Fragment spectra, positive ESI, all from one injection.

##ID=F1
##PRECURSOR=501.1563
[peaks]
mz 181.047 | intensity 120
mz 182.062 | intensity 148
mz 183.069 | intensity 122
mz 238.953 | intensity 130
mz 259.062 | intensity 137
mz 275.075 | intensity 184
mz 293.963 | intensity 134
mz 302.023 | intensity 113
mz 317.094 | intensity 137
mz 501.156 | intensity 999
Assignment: Best ion formula, uncertain: C20H30NaO13+. This ion alone may not settle the call. RT 3.1 min.

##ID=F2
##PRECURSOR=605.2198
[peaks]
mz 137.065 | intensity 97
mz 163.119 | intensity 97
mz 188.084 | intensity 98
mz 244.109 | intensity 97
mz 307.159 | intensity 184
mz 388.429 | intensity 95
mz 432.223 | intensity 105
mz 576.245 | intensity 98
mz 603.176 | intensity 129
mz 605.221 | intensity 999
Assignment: Best ion formula, uncertain: C28H38NaO13+. This ion alone may not settle the call. RT 3.5 min.

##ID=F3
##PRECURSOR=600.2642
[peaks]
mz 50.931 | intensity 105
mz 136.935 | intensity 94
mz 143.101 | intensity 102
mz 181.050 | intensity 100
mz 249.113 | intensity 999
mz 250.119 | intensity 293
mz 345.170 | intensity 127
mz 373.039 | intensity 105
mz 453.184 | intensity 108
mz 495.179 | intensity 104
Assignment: Fragment formulas: 373.039 C14H13O12+, 345.170 C20H25O5+, 249.113 C14H17O4+, 181.050 C9H9O4+. [M+NH4]+ of C28H38O13; a weak lead is Lyoniresinol 9'-glucoside, COc1cc(C2c3c(cc(OC)c(O)c3OC)CC(CO)C2COC2OC(CO)C(O)C(O)C2O)cc(OC)c1O or something close to it. Class: Lignan glycosides. Confidence 0.57. RT 3.6 min.
Ranked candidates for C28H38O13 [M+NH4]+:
  0.57 Lyoniresinol 9'-glucoside, COc1cc(C2c3c(cc(OC)c(O)c3OC)CC(CO)C2COC2OC(CO)C(O)C(O)C2O)cc(OC)c1O
  0.05 5,5'-Dimethoxylariciresinol 4-O-glucoside, COc1cc(CC2COC(c3cc(OC)c(OC4OC(CO)C(O)C(O)C4O)c(OC)c3)C2CO)cc(OC)c1O
  0.04 Tortoside B (Manglieside E), COc1cc(C2OCC(Cc3cc(OC)c(OC4OC(CO)C(O)C(O)C4O)c(OC)c3)C2CO)cc(OC)c1O
  0.34 none of these

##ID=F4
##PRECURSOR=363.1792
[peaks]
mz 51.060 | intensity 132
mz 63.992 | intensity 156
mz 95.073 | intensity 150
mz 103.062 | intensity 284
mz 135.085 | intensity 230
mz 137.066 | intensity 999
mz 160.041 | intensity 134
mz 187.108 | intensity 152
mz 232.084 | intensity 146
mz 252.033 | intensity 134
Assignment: Composition C20H27O6+; not identified further. This scan alone may not settle the call. Much of the strong signal is not assigned to this ion. RT 3.8 min.

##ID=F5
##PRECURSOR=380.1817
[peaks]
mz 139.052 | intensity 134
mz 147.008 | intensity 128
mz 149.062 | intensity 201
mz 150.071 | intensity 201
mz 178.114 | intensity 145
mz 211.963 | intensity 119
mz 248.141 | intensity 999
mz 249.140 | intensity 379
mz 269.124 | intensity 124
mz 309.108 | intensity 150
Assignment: Mass differences fit C5H8O4 to 248.141. Best ion formula, uncertain: C18H26N3O6+. This scan alone may not settle the call. RT 3.9 min.

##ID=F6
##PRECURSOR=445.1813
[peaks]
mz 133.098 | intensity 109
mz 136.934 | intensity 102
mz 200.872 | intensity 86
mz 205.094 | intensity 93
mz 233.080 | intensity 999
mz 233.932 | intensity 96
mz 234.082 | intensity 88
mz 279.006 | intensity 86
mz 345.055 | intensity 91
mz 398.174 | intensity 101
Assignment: Best ion formula, uncertain: C22H30NaO8+. Confidence 0.63. RT 4.0 min.

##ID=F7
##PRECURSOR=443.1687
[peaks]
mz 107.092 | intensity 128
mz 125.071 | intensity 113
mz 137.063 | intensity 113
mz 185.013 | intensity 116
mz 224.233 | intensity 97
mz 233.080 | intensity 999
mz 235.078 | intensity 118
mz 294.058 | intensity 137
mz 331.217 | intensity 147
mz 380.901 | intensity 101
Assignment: Best ion formula, uncertain: C22H28NaO8+. This scan alone may not settle the call. Confidence 0.69. RT 4.2 min.

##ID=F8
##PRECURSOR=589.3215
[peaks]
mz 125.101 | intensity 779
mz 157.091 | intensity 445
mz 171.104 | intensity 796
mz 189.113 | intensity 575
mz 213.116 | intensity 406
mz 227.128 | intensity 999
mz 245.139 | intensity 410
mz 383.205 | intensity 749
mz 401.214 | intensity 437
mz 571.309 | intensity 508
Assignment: Composition C29H49O12+; not identified further. This scan alone may not settle the call. Much of the strong signal is not assigned to this ion. RT 6.0 min.

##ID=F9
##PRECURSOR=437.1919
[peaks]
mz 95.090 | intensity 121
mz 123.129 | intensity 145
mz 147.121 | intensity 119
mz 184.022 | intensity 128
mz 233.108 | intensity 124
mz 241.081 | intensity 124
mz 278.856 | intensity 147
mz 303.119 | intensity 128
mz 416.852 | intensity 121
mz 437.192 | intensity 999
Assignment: Best ion formula, uncertain: C24H30NaO6+. This scan alone may not settle the call. Much of the strong signal is not assigned to this ion. RT 6.1 min.

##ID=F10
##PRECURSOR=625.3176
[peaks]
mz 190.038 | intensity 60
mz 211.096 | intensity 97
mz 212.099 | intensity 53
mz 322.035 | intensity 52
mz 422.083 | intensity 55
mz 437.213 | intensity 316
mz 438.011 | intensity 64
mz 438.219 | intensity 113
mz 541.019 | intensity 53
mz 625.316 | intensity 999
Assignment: Best ion formula, uncertain: C30H50NaO12+. This ion alone may not settle the call. RT 6.2 min.

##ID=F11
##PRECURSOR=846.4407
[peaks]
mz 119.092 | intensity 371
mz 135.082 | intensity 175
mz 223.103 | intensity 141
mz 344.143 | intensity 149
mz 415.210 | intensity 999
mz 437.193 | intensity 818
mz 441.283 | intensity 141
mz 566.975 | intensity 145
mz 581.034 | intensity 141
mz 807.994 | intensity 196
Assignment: Best ion formula, uncertain: C48H64NO12+. This ion alone may not settle the call. RT 6.2 min.

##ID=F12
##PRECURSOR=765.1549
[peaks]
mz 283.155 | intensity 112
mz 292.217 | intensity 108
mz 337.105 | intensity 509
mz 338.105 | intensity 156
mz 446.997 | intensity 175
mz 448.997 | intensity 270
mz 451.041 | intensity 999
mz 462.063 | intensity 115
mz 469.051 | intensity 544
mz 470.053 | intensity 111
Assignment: No annotation. RT 6.5 min.

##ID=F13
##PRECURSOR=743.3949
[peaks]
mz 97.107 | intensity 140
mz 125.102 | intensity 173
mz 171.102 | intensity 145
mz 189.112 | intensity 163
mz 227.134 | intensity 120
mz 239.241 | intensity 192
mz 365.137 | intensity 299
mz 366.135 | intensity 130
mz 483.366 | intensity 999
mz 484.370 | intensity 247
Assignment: Main product ions: 483.366 C28H51O6+, 189.112 C9H17O4+. Likely the lipid PI 25:1;O2 (C34H63O15P, [M+H]+). Confidence 0.79. RT 7.2 min.

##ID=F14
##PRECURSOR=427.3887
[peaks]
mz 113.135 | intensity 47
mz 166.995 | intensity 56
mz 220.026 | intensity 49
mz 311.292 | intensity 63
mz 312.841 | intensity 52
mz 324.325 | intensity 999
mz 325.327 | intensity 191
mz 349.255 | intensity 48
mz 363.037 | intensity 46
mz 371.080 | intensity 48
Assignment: C25H51N2O3+; most likely C25H50N2O3 as [M+H]+. No structure assigned. Confidence 0.85. RT 7.4 min.
Ranked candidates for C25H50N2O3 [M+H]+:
  0.38 carboxymethyl-dimethyl-[3-(octadecanoylamino)propyl]azanium, CCCCCCCCCCCCCCCCCC(=O)NCCC[N+](C)(C)CC(=O)[O-]
  0.07 CC(C)CCCCCCCCCCCCCCC(=O)NCCC[N+](C)(C)CC(=O)[O-]
  0.55 none of these

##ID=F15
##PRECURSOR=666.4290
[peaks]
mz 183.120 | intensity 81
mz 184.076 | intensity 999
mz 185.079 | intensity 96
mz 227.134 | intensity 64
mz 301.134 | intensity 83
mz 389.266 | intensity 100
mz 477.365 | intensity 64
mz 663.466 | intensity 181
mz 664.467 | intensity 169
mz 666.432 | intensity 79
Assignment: C33H65NO10P+; most likely C33H64NO10P as [M+H]+. No structure assigned. This scan alone may not settle the call. Confidence 0.73. RT 7.5 min.

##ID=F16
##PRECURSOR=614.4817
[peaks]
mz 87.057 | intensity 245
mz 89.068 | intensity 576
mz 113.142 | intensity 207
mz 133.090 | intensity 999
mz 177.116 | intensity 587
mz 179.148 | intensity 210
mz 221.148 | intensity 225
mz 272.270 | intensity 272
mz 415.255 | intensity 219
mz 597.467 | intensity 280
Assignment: Best ion formula, uncertain: C31H68NO10+. Much of the strong signal is not assigned to this ion. RT 7.7 min.

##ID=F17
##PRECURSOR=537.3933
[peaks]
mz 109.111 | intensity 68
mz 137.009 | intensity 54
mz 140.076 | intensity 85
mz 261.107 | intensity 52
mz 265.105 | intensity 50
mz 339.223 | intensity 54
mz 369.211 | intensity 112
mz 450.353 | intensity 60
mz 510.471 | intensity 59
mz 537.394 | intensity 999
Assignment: Best ion formula, uncertain: C35H53O4+. This scan alone may not settle the call. RT 7.8 min.

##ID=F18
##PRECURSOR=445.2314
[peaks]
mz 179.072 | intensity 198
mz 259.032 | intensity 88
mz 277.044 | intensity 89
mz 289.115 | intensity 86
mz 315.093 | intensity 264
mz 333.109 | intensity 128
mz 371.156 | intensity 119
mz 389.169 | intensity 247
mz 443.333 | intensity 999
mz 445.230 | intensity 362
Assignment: Mass differences fit C4H8 to 389.169. Best ion formula, uncertain: C20H39NaO7P+. This ion alone may not settle the call. RT 7.9 min.

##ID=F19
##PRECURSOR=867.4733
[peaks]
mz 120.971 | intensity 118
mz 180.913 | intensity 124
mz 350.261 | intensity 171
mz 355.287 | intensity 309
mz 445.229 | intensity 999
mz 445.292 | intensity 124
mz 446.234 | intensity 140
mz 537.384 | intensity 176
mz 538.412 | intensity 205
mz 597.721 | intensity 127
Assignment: Tentatively dibutyl 2-dibutoxyphosphorylbutanedioate, CCCCOC(=O)CC(C(=O)OCCCC)P(=O)(OCCCC)OCCCC (C20H39O7P, [2M+Na]+). This ion alone may not settle the call. Confidence 0.61. RT 7.9 min.

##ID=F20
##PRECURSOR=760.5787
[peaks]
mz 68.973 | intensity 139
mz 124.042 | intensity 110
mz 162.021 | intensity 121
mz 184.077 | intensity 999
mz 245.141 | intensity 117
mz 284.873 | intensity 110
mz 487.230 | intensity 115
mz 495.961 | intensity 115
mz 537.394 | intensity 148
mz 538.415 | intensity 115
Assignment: A weak lead: PC 34:1, C42H82NO8P, [M+H]+. This scan alone may not settle the call. Confidence 0.64. RT 8.0 min.

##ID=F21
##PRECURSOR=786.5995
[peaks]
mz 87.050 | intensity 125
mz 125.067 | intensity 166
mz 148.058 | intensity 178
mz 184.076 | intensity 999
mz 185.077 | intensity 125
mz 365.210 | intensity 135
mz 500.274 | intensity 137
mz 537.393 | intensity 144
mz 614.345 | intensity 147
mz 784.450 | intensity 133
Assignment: Best ion formula, uncertain: C44H85NO8P+. Class: Glycerophospholipids. Confidence 0.84. RT 8.1 min.

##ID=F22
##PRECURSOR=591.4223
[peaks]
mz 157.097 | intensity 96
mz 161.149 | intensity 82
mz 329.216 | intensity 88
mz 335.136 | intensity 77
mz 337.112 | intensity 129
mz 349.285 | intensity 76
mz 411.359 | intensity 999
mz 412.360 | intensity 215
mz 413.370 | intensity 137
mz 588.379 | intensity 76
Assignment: Mass differences fit C6H12O6 to 411.359. Composition C35H59O7+; not identified further. This scan alone may not settle the call. RT 8.4 min.

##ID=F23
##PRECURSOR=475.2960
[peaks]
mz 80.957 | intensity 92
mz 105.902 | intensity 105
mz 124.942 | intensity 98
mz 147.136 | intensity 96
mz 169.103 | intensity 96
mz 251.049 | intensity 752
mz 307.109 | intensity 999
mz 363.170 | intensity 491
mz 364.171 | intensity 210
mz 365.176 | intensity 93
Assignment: Best ion formula, uncertain: C28H44O4P+. Class: Organic phosphoric acids and derivatives. Confidence 0.60. RT 8.7 min.
Ranked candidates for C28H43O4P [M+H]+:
  0.30 CC(C)(C)CC(C)(C)c1ccc(OP(=O)(O)Oc2ccc(C(C)(C)CC(C)(C)C)cc2)cc1
  0.07 bis(4-tert-butylphenyl) 2-ethylhexyl phosphate, CCCCC(CC)COP(=O)(Oc1ccc(C(C)(C)C)cc1)Oc1ccc(C(C)(C)C)cc1
  0.07 bis(2,4-ditert-butylphenyl) hydrogen phosphate, CC(C)(C)c1ccc(OP(=O)(O)Oc2ccc(C(C)(C)C)cc2C(C)(C)C)c(C(C)(C)C)c1
  0.05 bis(4-octylphenyl) hydrogen phosphate, CCCCCCCCc1ccc(OP(=O)(O)Oc2ccc(CCCCCCCC)cc2)cc1
  0.51 none of these

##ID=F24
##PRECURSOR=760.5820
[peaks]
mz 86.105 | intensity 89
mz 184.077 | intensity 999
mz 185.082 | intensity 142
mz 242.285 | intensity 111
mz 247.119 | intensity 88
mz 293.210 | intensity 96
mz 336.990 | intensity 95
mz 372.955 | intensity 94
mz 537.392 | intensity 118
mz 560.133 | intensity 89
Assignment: Fragments: 537.392 C28H58O7P+, 293.210 C18H29O3+, 242.285 C16H36N+. Composition C42H83NO8P+; not identified further. RT 8.7 min.

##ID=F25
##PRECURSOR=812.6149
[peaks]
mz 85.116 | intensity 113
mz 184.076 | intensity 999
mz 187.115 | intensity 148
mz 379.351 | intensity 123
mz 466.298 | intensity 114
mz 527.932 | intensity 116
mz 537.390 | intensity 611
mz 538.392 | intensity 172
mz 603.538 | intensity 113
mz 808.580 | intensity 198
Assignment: Likely the lipid PC 38:3 (C46H86NO8P, [M+H]+). Confidence 0.75. RT 8.8 min.

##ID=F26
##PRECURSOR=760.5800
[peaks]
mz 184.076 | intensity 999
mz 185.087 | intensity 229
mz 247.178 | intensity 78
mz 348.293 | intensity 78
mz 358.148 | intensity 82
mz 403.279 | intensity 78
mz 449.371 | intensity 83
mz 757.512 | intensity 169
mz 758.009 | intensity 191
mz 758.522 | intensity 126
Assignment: A weak lead: PC 34:1, C42H82NO8P, [M+H]+. Confidence 0.55. RT 9.8 min.

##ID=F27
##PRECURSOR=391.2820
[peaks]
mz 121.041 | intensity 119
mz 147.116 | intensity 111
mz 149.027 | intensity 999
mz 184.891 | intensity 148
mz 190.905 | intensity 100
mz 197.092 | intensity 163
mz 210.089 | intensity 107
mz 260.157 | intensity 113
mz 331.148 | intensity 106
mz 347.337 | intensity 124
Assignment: Composition C24H39O4+; not identified further. This scan alone may not settle the call. Much of the strong signal is not assigned to this ion. RT 9.9 min.

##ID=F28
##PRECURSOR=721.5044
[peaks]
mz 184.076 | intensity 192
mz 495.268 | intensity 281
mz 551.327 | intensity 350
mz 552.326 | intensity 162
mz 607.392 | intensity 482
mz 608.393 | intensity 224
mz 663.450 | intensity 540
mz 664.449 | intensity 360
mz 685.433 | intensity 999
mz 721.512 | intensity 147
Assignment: Best ion formula, uncertain: C44H70N2O4P+. This ion alone may not settle the call. Confidence 0.75. RT 10.1 min.

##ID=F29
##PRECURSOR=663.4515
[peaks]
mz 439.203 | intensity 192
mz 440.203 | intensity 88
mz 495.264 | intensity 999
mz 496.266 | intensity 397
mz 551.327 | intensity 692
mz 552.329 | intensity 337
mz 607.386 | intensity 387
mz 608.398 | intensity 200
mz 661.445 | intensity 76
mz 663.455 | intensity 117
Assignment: Main product ions: 551.327 C34H48O4P+, 495.264 C30H40O4P+. [M+H]+ of C42H63O4P, probably Tris(2,4-di-tert-butylphenyl)phosphate, CC(C)(C)c1ccc(OP(=O)(Oc2ccc(C(C)(C)C)cc2C(C)(C)C)Oc2ccc(C(C)(C)C)cc2C(C)(C)C)c(C(C)(C)C)c1. Class: Organic phosphoric acids and derivatives. Confidence 0.81. RT 10.1 min.
Ranked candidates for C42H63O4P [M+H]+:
  0.81 Tris(2,4-di-tert-butylphenyl)phosphate, CC(C)(C)c1ccc(OP(=O)(Oc2ccc(C(C)(C)C)cc2C(C)(C)C)Oc2ccc(C(C)(C)C)cc2C(C)(C)C)c(C(C)(C)C)c1
  0.19 none of these

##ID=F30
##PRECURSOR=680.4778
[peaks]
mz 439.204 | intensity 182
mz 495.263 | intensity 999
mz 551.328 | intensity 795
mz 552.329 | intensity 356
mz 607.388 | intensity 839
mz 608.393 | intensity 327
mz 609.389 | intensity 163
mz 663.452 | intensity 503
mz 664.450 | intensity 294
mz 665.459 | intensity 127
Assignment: Mass differences fit NH3 to 663.452. Fragments: 664.450 C41H63NO4P+, 663.452 C42H64O4P+, 607.388 C38H56O4P+, 551.328 C34H48O4P+, 495.263 C30H40O4P+, 439.204 C26H32O4P+. Best ion formula, uncertain: C42H67NO4P+. Class: Organic phosphoric acids and derivatives. Confidence 0.75. RT 10.1 min.

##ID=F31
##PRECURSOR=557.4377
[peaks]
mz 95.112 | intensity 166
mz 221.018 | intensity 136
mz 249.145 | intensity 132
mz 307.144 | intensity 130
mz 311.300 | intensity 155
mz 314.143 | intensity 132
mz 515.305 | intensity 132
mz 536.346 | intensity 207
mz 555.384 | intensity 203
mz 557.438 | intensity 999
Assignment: Best ion formula, uncertain: C30H62NaO7+. This ion alone may not settle the call. Much of the strong signal is not assigned to this ion. RT 10.2 min.

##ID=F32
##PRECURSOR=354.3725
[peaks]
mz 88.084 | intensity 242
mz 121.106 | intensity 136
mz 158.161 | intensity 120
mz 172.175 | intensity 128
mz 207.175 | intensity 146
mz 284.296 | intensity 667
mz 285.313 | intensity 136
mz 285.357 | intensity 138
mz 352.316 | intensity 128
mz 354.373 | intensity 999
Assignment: Best ion formula, uncertain: C23H48NO+. RT 10.3 min.

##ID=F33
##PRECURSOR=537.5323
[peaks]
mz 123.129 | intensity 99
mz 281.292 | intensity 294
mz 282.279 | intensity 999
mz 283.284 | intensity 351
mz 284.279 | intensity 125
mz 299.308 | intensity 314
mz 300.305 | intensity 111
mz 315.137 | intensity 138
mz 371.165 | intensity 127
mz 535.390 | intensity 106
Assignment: Best ion formula, uncertain: C34H69N2O2+. This scan alone may not settle the call. RT 10.7 min.

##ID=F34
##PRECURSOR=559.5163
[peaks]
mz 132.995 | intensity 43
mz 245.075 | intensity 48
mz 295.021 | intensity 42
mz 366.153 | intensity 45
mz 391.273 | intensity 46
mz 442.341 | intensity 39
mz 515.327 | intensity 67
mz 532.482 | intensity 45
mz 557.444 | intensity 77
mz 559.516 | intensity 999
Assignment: Best ion formula, uncertain: C34H68N2NaO2+. This ion alone may not settle the call. RT 10.8 min.

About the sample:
Source: Mus musculus
Mass spectrometer: maXis
Preparation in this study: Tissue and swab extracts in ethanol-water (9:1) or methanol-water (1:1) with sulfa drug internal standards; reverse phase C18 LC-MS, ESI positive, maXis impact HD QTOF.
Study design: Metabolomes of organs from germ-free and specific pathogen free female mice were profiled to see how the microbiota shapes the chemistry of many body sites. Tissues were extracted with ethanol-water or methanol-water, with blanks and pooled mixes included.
Genotype: germ free
Health: healthy
Method: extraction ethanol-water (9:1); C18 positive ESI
Extract: ethanol-water (9:1)
Sex: female
Dataset: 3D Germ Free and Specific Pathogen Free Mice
